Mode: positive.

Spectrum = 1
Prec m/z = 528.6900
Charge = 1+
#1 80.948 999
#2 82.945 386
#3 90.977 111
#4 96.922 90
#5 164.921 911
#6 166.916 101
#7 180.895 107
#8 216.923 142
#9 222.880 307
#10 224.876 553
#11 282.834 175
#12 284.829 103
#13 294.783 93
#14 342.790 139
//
Likely inorganic or metal-containing ion. Retention time: 0.3 min.

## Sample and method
Source given for the study: environmental samples
Instrument: Q Exactive
Preparation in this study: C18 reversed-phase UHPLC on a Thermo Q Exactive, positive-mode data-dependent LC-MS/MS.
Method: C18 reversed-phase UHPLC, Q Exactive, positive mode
Study: EMP 500 Metabolomics
